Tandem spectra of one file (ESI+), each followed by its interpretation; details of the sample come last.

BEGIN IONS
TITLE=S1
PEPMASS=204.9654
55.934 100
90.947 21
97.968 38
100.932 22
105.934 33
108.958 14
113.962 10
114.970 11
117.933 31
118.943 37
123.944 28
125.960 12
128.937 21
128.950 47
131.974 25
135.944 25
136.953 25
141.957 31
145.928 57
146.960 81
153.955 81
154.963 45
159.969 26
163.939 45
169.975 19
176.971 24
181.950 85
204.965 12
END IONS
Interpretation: Reads as inorganic or metal-containing ion. It comes off at 0.1 min.

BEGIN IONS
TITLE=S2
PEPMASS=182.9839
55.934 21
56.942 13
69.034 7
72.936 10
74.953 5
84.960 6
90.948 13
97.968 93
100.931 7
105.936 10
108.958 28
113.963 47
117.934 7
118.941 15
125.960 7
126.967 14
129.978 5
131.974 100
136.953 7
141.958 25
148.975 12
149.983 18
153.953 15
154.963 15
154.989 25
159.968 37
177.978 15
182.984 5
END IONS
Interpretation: Reads as inorganic or metal-containing ion. It comes off at 0.1 min.

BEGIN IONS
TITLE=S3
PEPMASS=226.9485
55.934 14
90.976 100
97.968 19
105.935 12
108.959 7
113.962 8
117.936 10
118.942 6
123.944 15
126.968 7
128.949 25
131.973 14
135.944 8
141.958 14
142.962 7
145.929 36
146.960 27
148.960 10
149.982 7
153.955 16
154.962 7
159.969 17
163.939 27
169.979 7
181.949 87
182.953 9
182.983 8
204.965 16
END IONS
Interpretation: Reads as inorganic or metal-containing ion. It comes off at 0.5 min.

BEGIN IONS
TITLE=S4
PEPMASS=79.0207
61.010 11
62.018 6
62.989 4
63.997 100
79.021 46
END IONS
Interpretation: [M+H]+ of C2H6OS, probably Dimethyl sulfoxide, C[S+](C)[O-]. It comes off at 1.0 min.
Candidates for C2H6OS [M+H]+, with the chance of each: Dimethyl sulfoxide, C[S+](C)[O-], p=0.78 | something else, p=0.22
Assigned peaks: 61.010: C2H5S+ (loss of H2O) | 62.989: CH3OS+ (loss of CH4) | 79.021: C2H7OS+ (precursor)

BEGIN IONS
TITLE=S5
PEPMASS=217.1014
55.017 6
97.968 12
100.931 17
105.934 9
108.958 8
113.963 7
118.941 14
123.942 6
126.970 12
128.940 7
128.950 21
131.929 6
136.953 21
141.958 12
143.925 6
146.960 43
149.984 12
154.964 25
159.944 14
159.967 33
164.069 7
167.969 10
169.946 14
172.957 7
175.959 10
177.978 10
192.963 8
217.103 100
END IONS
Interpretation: Small ions: 55.017 C3H3O+. It comes off at 1.6 min.

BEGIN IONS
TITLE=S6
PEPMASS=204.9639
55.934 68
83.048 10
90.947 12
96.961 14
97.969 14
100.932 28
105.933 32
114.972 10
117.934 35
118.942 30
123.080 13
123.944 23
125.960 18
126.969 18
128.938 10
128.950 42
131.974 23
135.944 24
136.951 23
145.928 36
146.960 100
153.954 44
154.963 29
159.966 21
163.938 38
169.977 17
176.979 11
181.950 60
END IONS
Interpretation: Reads as inorganic or metal-containing ion. It comes off at 1.6 min.

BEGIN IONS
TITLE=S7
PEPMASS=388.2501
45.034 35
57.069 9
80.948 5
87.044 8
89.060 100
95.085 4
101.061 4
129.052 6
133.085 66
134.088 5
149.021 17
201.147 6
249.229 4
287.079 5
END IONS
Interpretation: [M+NH4]+ of C16H34O9, probably Octaethylene glycol, OCCOCCOCCOCCOCCOCCOCCOCCO. It comes off at 5.3 min.
Candidates for C16H34O9 [M+NH4]+, with the chance of each: Octaethylene glycol, OCCOCCOCCOCCOCCOCCOCCOCCO, p=0.82 | something else, p=0.18
Assigned peaks: 45.034: C2H5O+ | 57.069: C4H9+ | 87.044: C4H7O2+ | 89.060: C4H9O2+ | 95.085: C7H11+ | 201.147: C11H21O3+

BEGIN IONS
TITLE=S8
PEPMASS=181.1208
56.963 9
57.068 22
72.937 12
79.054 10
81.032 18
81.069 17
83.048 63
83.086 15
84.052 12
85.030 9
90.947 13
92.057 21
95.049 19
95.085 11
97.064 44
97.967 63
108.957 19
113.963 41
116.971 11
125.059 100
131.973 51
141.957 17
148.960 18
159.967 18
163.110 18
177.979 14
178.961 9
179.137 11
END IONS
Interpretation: Tentative composition C11H17O2+. This spectrum alone may not be enough to confirm it. It comes off at 5.4 min.

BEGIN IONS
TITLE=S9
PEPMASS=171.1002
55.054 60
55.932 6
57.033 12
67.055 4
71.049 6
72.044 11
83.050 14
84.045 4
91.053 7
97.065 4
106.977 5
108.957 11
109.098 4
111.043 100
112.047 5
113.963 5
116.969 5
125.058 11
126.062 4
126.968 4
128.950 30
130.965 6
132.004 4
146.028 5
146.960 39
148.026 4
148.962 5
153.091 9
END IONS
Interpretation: Likely formula C9H14O3 ([M+H]+, ion C9H15O3+). It comes off at 6.2 min.
Candidates for C9H14O3 [M+H]+, with the chance of each: Aspilactonol A, CC(O)CCC1=CC(C)OC1=O, p=0.08 | 6-methyl-2-propan-2-yloxy-2H-pyran-5-one, CC(C)OC1C=CC(=O)C(C)O1, p=0.03 | something else, p=0.89
Assigned peaks: 55.054: C4H7+ | 57.033: C3H5O+ | 71.049: C4H7O+ | 83.050: C5H7O+ (loss of C4H8O2) | 91.053: C7H7+ (loss of C2H8O3) | 111.043: C6H7O2+ (loss of C3H8O) | 125.058: C7H9O2+ (loss of C2H6O) | 153.091: C9H13O2+ (loss of H2O)

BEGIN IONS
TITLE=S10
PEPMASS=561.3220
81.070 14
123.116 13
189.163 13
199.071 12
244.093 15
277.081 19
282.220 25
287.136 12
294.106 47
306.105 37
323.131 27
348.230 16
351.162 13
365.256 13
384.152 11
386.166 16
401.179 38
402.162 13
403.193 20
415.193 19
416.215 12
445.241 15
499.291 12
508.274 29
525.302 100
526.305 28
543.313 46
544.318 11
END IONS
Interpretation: Precursor loses H2O to 543.313, 2 H2O to 525.302. Small ions: 123.116 C9H15+, 81.070 C6H9+. It comes off at 6.9 min.

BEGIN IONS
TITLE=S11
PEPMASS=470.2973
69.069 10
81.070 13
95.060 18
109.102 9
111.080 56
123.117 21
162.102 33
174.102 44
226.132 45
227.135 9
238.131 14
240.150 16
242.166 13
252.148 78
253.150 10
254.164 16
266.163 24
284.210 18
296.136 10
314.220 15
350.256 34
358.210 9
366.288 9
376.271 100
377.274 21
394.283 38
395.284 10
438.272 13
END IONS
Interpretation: Precursor loses CH4O to 438.272. Small ions: 123.117 C9H15+, 111.080 C7H11O+, 95.060 C5H7N2+, 81.070 C6H9+, 69.069 C5H9+. Ranked ion formulas (unconfirmed): C27H40N3O4+, score 0.43. It comes off at 6.9 min.

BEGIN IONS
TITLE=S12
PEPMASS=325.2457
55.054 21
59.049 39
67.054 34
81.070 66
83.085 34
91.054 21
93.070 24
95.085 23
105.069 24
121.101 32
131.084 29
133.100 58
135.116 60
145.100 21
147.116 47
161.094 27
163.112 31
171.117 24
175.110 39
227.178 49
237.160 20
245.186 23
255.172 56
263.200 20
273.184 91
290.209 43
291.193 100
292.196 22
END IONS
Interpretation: Tentative composition C18H33N2O3+. This spectrum alone may not be enough to confirm it. It comes off at 7.0 min.
Assigned peaks: 55.054: C4H7+ | 59.049: C3H7O+ | 67.054: C5H7+ | 81.070: C6H9+ | 83.085: C6H11+ | 91.054: C7H7+ | 95.085: C7H11+ | 105.069: C8H9+ | 131.084: C10H11+ | 135.116: C10H15+ | 147.116: C11H15+ | 163.112: C11H15O+ | 171.117: C13H15+ | 175.110: C12H15O+ | 227.178: C17H23+ (loss of CH10N2O3) | 263.200: C17H27O2+ (loss of CH6N2O) | 290.209: C18H28NO2+ (loss of H2O + NH3)

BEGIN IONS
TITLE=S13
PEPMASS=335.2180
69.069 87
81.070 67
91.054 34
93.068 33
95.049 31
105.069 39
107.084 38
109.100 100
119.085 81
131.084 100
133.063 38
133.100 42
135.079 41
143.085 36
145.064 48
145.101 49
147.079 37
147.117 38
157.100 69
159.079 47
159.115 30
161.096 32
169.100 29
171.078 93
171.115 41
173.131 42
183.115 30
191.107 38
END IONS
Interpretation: Likely formula C20H30O4 ([M+H]+, ion C20H31O4+). It comes off at 7.2 min.
Assigned peaks: 69.069: C5H9+ | 81.070: C6H9+ | 91.054: C7H7+ | 95.049: C6H7O+ | 105.069: C8H9+ | 107.084: C8H11+ | 109.100: C8H13+ | 119.085: C9H11+ | 131.084: C10H11+ | 133.063: C9H9O+ | 135.079: C9H11O+ | 143.085: C11H11+ | 145.064: C10H9O+ | 147.079: C10H11O+ | 147.117: C11H15+ | 157.100: C12H13+ | 159.079: C11H11O+ | 161.096: C11H13O+ | 169.100: C13H13+ | 173.131: C13H17+ | 183.115: C14H15+

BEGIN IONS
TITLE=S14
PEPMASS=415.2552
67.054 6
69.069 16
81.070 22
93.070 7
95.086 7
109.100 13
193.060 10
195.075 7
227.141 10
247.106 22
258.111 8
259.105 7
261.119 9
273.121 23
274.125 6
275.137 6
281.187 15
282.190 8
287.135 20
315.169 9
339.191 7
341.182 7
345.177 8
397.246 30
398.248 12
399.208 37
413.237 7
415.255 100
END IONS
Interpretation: The ion is C24H35N2O4+. Another ion of the same compound would help confirm this. It comes off at 7.4 min.
Assigned peaks: 67.054: C5H7+ | 69.069: C5H9+ | 81.070: C6H9+ | 93.070: C7H9+ | 95.086: C7H11+ | 109.100: C8H13+ | 193.060: C9H9N2O3+ | 195.075: C9H11N2O3+ | 227.141: C16H19O+ | 247.106: C13H15N2O3+ | 258.111: C15H16NO3+ | 273.121: C15H17N2O3+ | 275.137: C15H19N2O3+ | 315.169: C18H23N2O3+ | 397.246: C24H33N2O3+ (loss of H2O) | 415.255: C24H35N2O4+ (precursor)

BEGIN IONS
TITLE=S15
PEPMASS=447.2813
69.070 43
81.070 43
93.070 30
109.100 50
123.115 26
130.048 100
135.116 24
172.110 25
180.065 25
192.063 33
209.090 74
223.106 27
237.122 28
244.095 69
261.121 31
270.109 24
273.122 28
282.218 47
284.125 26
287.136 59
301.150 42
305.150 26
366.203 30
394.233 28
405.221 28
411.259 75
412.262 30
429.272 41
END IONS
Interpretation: Precursor loses H2O to 429.272. Small ions: 135.116 C10H15+, 81.070 C6H9+, 69.070 C5H9+. It comes off at 7.5 min.

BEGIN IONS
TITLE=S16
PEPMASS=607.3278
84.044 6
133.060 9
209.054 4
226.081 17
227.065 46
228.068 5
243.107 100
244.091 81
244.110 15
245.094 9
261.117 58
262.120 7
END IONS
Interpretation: Small ions: 84.044 C4H6NO+. Ranked ion formulas (unconfirmed): C30H47N4O9+, score 0.10. It comes off at 7.5 min.

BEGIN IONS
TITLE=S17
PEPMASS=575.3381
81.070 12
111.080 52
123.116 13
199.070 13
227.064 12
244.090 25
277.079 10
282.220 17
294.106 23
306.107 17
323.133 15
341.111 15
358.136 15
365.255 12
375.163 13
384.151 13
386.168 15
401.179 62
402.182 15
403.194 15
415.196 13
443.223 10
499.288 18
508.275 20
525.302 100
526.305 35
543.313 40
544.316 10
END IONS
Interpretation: Precursor loses CH4O to 543.313. Small ions: 123.116 C9H15+, 111.080 C7H11O+, 81.070 C6H9+. It comes off at 7.6 min.

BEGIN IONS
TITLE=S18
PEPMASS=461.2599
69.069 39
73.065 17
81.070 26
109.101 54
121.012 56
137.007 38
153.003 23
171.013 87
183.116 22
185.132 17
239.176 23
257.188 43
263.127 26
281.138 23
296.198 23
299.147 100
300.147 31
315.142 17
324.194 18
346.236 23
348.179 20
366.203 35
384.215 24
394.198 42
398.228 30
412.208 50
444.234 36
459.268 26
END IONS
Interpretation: Likely formula C25H33NO6 ([M+NH4]+, ion C25H37N2O6+). It comes off at 7.7 min.
Assigned peaks: 69.069: C5H9+ | 81.070: C6H9+ | 109.101: C8H13+ | 121.012: C3H5O5+ | 137.007: C3H5O6+ | 183.116: C14H15+ | 185.132: C14H17+ | 257.188: C18H25O+ | 263.127: C15H19O4+ | 281.138: C15H21O5+ | 296.198: C20H26NO+ | 299.147: C15H23O6+ | 324.194: C21H26NO2+ | 346.236: C21H32NO3+ | 348.179: C19H26NO5+ | 366.203: C23H28NO3+ (loss of C2H9NO3) | 384.215: C23H30NO4+ (loss of C2H7NO2) | 394.198: C24H28NO4+ (loss of CH9NO2) | 412.208: C24H30NO5+ (loss of CH7NO) | 444.234: C25H34NO6+ (loss of NH3)

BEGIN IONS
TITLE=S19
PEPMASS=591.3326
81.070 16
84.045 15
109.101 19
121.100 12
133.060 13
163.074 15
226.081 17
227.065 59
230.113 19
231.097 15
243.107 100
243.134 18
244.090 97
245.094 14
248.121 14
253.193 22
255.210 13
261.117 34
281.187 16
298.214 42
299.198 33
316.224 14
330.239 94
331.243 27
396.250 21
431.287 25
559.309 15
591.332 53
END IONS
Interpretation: Precursor loses CH4O to 559.309. Small ions: 109.101 C8H13+, 84.045 C4H6NO+, 81.070 C6H9+. It comes off at 7.9 min.

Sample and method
Organisms in the study include: Taonia atomaria, Dictyota dichotoma, Dictyota spiralis, Padina pavonica
MS platform: HR-LCMS q-Tof
Material: brown alga thallus
Data set: 4 seaweed surface and total metabolome Villefranche CMAPO project
MassIVE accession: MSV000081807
